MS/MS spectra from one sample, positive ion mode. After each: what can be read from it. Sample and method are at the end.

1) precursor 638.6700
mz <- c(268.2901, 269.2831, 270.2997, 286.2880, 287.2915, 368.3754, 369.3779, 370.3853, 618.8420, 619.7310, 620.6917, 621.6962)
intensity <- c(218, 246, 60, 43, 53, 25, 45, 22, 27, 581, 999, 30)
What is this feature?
Likely inorganic or metal-containing ion. This scan alone may not settle the call. Estimated probability 0.73. RT 62.9 min.

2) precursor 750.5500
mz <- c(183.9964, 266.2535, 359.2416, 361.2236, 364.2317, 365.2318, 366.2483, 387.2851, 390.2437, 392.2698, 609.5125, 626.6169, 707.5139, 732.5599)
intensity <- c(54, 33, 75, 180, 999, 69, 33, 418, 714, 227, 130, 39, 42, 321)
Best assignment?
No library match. Tentative formulas, best first: C43H76NO9+ 0.21. RT 62.6 min.

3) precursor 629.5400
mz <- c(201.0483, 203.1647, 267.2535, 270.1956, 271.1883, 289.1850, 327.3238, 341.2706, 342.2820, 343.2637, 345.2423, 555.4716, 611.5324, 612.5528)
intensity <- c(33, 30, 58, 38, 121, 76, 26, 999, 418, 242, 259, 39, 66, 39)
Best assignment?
Tentative composition C41H73O4+. This scan alone may not settle the call. Estimated probability 0.69. RT 64.1 min.
Annotated peaks: 271.1883: C15H27O4+ | 341.2706: C20H37O4+ | 343.2637: C23H35O2+ | 345.2423: C22H33O3+ | 611.5324: C41H71O3+ (H2O lost)

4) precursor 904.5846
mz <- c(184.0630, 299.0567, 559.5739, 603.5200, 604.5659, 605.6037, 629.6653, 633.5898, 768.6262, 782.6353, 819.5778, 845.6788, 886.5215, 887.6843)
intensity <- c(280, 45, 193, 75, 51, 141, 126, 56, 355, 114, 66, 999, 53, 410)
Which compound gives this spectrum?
Tentative composition C47H87NO13P+. RT 63.4 min.

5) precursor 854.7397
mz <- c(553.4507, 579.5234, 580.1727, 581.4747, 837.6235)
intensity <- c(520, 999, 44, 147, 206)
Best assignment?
Ion formula C51H100NO8+; adduct and structure open. Class: Glycerolipids. This scan alone may not settle the call. Estimated probability 0.95. RT 63.9 min.
Annotated peaks: 581.4747: C35H65O6+

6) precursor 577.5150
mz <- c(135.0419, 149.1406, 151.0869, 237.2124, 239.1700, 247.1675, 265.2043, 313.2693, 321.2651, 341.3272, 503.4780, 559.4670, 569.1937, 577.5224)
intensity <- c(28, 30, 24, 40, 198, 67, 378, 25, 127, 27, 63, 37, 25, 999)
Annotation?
Tentative composition C37H69O4+. This scan alone may not settle the call. RT 63.4 min.

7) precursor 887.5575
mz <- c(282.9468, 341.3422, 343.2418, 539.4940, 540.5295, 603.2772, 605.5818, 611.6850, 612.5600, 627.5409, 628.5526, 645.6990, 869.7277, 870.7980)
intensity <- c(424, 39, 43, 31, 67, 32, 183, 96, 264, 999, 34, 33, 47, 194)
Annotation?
Ion C45H85NaO13P+, likely [M+Na]+ of C45H85O13P; structure open. Class: Glycerophospholipids. This scan alone may not settle the call. Estimated probability 0.93. RT 62.7 min.

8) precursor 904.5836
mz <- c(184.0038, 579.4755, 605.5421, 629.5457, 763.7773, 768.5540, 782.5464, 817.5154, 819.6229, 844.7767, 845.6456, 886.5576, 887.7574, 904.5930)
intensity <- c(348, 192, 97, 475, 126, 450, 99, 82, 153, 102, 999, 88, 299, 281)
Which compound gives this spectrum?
Tentative composition C45H88NNaO13P+. Another ion of the same compound would help confirm this. RT 62.2 min.

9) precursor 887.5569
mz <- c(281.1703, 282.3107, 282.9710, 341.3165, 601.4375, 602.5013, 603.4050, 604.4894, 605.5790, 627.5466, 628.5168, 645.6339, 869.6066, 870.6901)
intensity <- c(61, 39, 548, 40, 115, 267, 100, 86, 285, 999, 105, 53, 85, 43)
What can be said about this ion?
Ion C45H85NaO13P+, likely [M+Na]+ of C45H85O13P; structure open. Class: Glycerophospholipids. This scan alone may not settle the call. Estimated probability 0.82. RT 63.8 min.

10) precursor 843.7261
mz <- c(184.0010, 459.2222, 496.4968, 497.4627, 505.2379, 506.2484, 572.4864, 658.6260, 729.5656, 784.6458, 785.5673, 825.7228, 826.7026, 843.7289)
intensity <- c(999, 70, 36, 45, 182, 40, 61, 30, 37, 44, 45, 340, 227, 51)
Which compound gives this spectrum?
Tentative composition C49H100N2O6P+. This scan alone may not settle the call. RT 63.6 min.

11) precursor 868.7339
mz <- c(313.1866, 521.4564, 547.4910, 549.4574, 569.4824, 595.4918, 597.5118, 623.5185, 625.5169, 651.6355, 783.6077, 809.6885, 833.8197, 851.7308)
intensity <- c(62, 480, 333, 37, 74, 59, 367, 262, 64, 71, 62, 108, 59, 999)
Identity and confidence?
Tentative composition C55H98NO6+. Estimated probability 0.83. RT 64.4 min.
Annotated peaks: 521.4564: C33H61O4+ | 595.4918: C36H67O6+ | 597.5118: C36H69O6+ | 623.5185: C38H71O6+ | 625.5169: C41H69O4+ | 651.6355: C46H83O+

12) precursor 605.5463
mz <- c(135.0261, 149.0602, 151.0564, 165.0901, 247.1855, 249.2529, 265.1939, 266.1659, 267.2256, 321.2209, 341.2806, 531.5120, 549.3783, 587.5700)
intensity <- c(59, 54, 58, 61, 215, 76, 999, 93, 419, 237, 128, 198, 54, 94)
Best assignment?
Ion C39H73O4+, likely [M+H-H2O]+ of C39H74O5; structure open. Class: Glycerolipids. This scan alone may not settle the call. Estimated probability 0.87. RT 62.4 min.
Annotated peaks: 149.0602: C9H9O2+ | 165.0901: C10H13O2+ | 265.1939: C20H25+ | 531.5120: C36H67O2+ (C3H6O2 lost)

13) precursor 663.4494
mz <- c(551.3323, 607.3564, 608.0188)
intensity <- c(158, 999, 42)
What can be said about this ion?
Ion formula C42H64O4P+; adduct and structure open. This scan alone may not settle the call. Much of the strong signal is not assigned to this ion. RT 63.9 min.

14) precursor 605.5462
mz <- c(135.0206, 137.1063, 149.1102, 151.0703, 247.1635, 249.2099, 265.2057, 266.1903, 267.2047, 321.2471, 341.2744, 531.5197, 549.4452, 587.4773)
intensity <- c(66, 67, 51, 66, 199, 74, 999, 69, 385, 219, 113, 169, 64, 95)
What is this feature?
Tentative composition C39H73O4+. This scan alone may not settle the call. RT 63.5 min.

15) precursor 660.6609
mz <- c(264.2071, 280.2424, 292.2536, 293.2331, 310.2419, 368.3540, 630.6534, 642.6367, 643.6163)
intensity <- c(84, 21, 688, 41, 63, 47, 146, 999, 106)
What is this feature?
Tentative composition C44H86NO2+. This scan alone may not settle the call. RT 63.1 min.

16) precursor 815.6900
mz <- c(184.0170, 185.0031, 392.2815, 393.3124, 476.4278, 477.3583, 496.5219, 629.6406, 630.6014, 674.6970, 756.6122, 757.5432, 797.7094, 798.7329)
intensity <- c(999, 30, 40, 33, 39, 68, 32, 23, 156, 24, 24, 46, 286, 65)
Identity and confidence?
Tentative composition C47H96N2O6P+. This scan alone may not settle the call. RT 63.1 min.

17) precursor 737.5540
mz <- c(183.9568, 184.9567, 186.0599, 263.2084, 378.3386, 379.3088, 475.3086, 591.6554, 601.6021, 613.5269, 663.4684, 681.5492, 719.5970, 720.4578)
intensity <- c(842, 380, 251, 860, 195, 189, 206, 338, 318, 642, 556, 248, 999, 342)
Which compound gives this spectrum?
Tentative composition C42H78N2O6P+. This scan alone may not settle the call. Estimated probability 0.76. RT 63.8 min.
Annotated peaks: 601.6021: C40H77N2O+ | 663.4684: C39H68O6P+ (C3H10N2 lost) | 681.5492: C41H78O5P+ (CN2O lost)

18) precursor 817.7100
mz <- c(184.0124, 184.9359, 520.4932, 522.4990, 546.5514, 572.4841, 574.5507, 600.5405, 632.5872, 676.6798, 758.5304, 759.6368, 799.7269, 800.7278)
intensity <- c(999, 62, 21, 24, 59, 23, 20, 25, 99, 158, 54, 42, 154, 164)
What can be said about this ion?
Ion C47H98N2O6P+, likely [M+H]+ of C47H97N2O6P; structure open. Class: Organic phosphoric acids and derivatives. This scan alone may not settle the call. Estimated probability 0.83. RT 63.3 min.
Annotated peaks: 759.6368: C43H88N2O6P+ (C4H10 lost)

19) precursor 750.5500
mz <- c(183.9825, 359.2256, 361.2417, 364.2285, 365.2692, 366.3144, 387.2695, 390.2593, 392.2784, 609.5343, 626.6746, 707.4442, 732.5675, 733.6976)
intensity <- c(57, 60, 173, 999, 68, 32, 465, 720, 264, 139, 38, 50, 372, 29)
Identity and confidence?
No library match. Tentative formulas, best first: C43H76NO9+ 0.10. Precursor loses C2H8NO4P to 609.5343. RT 63.7 min.

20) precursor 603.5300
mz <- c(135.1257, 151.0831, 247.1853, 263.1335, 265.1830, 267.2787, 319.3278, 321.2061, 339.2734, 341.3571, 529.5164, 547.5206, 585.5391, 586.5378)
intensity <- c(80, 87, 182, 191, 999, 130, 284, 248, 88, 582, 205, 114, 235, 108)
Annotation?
Ion formula C39H71O4+; adduct and structure open. This scan alone may not settle the call. RT 63.0 min.

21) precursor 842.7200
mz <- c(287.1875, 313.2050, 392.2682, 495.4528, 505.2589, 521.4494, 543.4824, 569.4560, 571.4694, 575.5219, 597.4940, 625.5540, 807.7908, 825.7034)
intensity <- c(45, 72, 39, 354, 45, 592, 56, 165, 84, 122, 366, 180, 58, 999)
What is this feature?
Tentative composition C53H96NO6+. Class: Glycerolipids. Estimated probability 0.84. RT 64.3 min.
Annotated peaks: 495.4528: C35H59O+ | 521.4494: C33H61O4+ | 569.4560: C37H61O4+ | 571.4694: C37H63O4+ | 575.5219: C34H71O6+ | 625.5540: C42H73O3+

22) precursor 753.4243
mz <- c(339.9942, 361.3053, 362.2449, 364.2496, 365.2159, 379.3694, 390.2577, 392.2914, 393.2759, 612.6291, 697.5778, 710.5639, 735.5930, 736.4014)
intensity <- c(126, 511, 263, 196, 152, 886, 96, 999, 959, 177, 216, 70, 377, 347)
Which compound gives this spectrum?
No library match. Tentative formulas, best first: C37H61N4O12+ 0.25. Precursor loses NH3 to 736.4014. RT 62.1 min.

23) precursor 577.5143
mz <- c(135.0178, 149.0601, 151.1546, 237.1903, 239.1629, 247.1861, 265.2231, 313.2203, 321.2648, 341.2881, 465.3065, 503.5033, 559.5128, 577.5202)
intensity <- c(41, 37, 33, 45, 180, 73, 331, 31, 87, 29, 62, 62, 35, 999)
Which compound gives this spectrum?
Tentative composition C37H69O4+. This scan alone may not settle the call. RT 62.3 min.

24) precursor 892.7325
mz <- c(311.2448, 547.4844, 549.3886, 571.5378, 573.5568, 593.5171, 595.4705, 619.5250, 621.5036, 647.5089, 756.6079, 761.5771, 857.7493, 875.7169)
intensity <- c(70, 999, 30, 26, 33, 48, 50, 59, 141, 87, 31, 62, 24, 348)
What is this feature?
Ion C57H98NO6+, likely [M+NH4]+ of C57H94O6; structure open. This scan alone may not settle the call. Estimated probability 0.83. RT 64.0 min.
Annotated peaks: 547.4844: C39H63O+ | 593.5171: C37H69O5+ | 595.4705: C39H63O4+ | 619.5250: C39H71O5+ | 621.5036: C38H69O6+ | 875.7169: C57H95O6+ (NH3 lost)

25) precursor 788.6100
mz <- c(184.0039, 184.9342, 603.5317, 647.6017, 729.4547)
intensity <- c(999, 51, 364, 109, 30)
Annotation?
Tentative composition C44H87NO8P+. This scan alone may not settle the call. RT 62.2 min.

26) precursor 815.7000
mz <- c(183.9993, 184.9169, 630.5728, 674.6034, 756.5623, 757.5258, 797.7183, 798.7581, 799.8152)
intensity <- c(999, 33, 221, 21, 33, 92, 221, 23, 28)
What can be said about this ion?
Likely the lipid SM 42:1;O2 (C47H95N2O6P, [M+H]+). Estimated probability 0.78. RT 64.2 min.
Annotated peaks: 183.9993: C3H7NO6P+

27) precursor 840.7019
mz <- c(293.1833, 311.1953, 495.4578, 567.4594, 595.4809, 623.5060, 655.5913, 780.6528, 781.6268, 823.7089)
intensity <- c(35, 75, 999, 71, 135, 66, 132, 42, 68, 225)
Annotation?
Tentative composition C53H94NO6+. This scan alone may not settle the call. Estimated probability 0.70. RT 63.7 min.
Annotated peaks: 495.4578: C35H59O+ | 567.4594: C34H63O6+ | 623.5060: C41H67O4+ | 655.5913: C40H79O6+ | 780.6528: C50H86NO5+ (C3H8O lost) | 781.6268: C50H85O6+ (C3H9N lost)

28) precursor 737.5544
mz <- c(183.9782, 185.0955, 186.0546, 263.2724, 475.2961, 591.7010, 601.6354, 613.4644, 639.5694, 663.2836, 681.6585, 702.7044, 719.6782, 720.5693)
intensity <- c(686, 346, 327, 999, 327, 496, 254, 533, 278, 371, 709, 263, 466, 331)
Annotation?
Likely the lipid SM 37:5;O2 (C42H77N2O6P, [M+H]+). This scan alone may not settle the call. Estimated probability 0.71. RT 62.5 min.
Annotated peaks: 185.0955: C13H13O+ | 186.0546: C11H8NO2+ | 263.2724: C19H35+ | 475.2961: C23H44N2O6P+ | 613.4644: C34H66N2O5P+

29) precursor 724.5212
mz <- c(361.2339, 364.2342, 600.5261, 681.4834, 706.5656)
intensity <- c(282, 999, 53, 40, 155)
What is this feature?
Tentative composition C41H75NO7P+. This scan alone may not settle the call. RT 62.9 min.

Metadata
Species: Homo sapiens
Mass spectrometer: LTQ Orbitrap Velos
Preparation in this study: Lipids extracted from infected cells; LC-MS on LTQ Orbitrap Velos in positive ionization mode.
Sample: treatment: mock infection; material: cells; time: 12 h post-infection; dose: MOI 5; method: lipidomics, positive ionization, LTQ Orbitrap Velos; strain: 2B4
Dataset: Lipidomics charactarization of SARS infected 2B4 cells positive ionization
